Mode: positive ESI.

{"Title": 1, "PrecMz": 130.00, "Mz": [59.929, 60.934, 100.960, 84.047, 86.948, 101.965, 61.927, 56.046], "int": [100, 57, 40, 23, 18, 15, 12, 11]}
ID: Likely inorganic or metal-containing ion. Confidence 0.80. tR 13.3 min.

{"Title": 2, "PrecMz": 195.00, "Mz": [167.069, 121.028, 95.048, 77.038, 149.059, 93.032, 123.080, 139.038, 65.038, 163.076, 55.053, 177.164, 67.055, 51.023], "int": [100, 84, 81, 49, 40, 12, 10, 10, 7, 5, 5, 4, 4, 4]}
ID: Not annotated. tR 13.3 min.

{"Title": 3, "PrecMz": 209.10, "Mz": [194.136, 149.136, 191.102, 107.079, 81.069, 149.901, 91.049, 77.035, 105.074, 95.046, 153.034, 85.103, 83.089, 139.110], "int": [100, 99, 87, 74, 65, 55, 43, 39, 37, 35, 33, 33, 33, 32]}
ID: Likely inorganic or metal-containing ion. A better scan would help confirm this. Confidence 0.78. tR 13.3 min.

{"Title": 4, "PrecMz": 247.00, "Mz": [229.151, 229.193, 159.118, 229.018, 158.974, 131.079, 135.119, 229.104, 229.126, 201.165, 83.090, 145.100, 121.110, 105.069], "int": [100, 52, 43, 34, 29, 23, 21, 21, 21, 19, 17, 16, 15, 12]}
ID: Likely inorganic or metal-containing ion. A better scan would help confirm this. Confidence 0.78. tR 13.3 min.

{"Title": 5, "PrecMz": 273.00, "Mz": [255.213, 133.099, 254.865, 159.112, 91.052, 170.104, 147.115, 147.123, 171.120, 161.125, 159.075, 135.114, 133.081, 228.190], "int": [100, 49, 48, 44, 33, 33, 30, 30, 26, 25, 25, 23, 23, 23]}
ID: Likely inorganic or metal-containing ion. A better scan would help confirm this. Confidence 0.78. tR 13.3 min.

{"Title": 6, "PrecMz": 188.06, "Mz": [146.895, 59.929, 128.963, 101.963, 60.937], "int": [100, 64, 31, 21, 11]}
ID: Likely inorganic or metal-containing ion. A better scan would help confirm this. Confidence 0.78. tR 13.3 min.

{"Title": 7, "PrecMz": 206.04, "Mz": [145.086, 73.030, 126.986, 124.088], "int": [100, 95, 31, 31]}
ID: Likely inorganic or metal-containing ion. A better scan would help confirm this. Confidence 0.78. tR 13.3 min.

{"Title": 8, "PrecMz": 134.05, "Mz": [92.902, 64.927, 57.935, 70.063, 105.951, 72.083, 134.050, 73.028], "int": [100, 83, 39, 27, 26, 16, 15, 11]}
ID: Likely inorganic or metal-containing ion. A better scan would help confirm this. Confidence 0.78. tR 13.4 min.

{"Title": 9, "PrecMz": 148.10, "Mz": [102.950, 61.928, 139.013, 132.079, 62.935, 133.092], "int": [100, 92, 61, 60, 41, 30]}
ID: Likely inorganic or metal-containing ion. A better scan would help confirm this. Confidence 0.78. tR 13.4 min.

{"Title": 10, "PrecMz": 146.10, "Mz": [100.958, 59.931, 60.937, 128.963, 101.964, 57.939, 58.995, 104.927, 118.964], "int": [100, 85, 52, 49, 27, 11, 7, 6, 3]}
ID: Likely inorganic or metal-containing ion. Confidence 0.80. tR 13.4 min.

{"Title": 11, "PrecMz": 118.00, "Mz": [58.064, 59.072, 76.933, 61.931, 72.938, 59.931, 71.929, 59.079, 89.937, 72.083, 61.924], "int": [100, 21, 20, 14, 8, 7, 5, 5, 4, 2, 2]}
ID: Likely inorganic or metal-containing ion. A better scan would help confirm this. Confidence 0.78. tR 13.4 min.

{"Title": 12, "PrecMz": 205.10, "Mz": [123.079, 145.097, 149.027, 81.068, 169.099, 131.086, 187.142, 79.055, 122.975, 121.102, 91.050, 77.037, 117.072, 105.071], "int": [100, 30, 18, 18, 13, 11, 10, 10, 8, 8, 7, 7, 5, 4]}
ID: Low-mass fragments fit 145.097 C6H13N2O2+, 131.086 C10H11+, 79.055 C6H7+. tR 13.4 min.

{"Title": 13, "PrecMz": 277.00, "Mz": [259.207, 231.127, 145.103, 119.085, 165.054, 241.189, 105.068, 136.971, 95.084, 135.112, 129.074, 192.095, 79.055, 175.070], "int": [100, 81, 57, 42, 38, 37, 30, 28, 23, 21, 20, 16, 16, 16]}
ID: No confident match or formula. tR 13.4 min.

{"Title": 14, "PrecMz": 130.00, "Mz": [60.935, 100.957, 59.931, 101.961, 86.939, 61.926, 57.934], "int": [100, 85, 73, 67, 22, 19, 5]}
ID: Likely inorganic or metal-containing ion. Confidence 0.80. tR 13.4 min.

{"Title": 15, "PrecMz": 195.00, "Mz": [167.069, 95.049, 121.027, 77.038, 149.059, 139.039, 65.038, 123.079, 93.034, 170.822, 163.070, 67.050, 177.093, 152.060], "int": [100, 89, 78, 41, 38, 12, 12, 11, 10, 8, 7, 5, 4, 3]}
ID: Unassigned. tR 13.4 min.

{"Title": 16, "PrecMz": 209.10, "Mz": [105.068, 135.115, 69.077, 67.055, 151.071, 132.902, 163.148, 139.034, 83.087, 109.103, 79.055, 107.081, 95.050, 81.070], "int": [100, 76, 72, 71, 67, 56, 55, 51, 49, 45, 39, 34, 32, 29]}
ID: Likely inorganic or metal-containing ion. A better scan would help confirm this. Confidence 0.78. tR 13.4 min.

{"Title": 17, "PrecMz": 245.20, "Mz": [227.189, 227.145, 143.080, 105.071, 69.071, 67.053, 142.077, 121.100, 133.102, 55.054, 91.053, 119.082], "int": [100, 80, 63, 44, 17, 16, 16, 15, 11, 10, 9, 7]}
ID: Likely inorganic or metal-containing ion. A better scan would help confirm this. Confidence 0.78. tR 13.4 min.

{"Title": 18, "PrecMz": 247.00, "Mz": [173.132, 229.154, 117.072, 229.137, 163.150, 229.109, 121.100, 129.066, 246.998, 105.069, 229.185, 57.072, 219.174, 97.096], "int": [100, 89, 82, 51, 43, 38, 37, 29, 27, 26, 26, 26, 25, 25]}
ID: Likely inorganic or metal-containing ion. A better scan would help confirm this. Confidence 0.78. tR 13.4 min.

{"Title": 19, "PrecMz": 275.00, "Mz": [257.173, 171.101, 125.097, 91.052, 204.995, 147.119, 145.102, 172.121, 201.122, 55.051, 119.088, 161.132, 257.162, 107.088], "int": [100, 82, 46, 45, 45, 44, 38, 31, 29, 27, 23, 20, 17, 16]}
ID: Not annotated. tR 13.4 min.

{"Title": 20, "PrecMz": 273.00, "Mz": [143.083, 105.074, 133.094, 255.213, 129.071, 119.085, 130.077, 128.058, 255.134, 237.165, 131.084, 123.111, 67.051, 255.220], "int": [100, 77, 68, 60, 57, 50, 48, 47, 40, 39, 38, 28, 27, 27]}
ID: Likely inorganic or metal-containing ion. A better scan would help confirm this. Confidence 0.78. tR 13.4 min.

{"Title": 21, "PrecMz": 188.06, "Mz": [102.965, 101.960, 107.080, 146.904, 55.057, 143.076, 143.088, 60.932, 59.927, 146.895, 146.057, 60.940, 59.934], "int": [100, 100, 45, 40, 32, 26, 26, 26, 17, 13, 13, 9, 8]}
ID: Likely inorganic or metal-containing ion. A better scan would help confirm this. Confidence 0.78. tR 13.4 min.

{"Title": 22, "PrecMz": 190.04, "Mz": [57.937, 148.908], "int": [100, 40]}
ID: Likely inorganic or metal-containing ion. A better scan would help confirm this. Confidence 0.78. tR 13.4 min.

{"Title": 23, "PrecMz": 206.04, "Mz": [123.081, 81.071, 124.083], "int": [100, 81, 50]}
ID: Likely inorganic or metal-containing ion. A better scan would help confirm this. Confidence 0.78. tR 13.4 min.

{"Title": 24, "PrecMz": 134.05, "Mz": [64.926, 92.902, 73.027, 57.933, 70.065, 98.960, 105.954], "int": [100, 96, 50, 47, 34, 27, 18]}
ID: Likely inorganic or metal-containing ion. Confidence 0.80. tR 13.4 min.

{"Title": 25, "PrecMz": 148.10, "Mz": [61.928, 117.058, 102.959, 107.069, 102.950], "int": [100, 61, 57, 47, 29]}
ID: Likely inorganic or metal-containing ion. A better scan would help confirm this. Confidence 0.78. tR 13.4 min.

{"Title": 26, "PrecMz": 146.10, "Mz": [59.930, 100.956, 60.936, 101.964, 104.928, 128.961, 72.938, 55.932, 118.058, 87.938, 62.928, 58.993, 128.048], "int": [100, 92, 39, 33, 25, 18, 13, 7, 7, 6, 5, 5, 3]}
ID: Likely inorganic or metal-containing ion. Confidence 0.80. tR 13.4 min.

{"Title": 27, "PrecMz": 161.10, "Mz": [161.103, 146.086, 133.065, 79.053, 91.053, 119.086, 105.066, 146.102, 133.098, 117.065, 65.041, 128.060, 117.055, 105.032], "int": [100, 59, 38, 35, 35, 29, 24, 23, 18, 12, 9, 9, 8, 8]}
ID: Unassigned. tR 13.4 min.

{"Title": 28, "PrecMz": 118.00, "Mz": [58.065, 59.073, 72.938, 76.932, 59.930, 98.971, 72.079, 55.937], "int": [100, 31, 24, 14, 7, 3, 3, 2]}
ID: Likely inorganic or metal-containing ion. A better scan would help confirm this. Confidence 0.78. tR 13.4 min.

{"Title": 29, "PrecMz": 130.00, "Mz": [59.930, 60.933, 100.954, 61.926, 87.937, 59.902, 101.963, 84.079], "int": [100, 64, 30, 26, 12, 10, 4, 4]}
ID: Likely inorganic or metal-containing ion. Confidence 0.80. tR 13.4 min.

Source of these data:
Sample origin: Mus musculus
MS platform: ABI Sciex 5600 TripleTOF
Study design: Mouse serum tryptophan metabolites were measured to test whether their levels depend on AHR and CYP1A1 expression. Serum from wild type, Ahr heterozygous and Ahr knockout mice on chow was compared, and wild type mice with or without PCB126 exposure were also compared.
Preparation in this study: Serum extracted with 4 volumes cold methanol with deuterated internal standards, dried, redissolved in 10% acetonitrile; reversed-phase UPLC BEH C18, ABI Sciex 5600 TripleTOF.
Treatment: none (chow diet)
Material: serum
Genotype: Ahr heterozygous (Ahr+/-)
Data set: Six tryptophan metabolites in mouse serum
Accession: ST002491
